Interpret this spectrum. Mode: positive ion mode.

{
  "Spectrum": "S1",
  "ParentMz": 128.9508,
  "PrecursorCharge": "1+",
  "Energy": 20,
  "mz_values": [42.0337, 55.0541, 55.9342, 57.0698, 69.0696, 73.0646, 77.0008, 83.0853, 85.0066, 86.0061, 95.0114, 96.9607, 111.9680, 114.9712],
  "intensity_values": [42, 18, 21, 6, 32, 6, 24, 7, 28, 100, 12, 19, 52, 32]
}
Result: Tentative composition C2H3Cl2O2+. This spectrum alone may not be enough to confirm it. Some main peaks are unassigned, so the spectrum may be mixed. Retention time: 1126 s.

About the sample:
Species: Homo sapiens
Acquired on: Thermo Orbitrap Fusion Lumos Tribrid
This injection: method: reversed-phase positive mode; treatment: untreated control; health: leukemia, short-term responder to CD19 CAR T therapy; material: CAR-T cells; outcome: Short term responders
Data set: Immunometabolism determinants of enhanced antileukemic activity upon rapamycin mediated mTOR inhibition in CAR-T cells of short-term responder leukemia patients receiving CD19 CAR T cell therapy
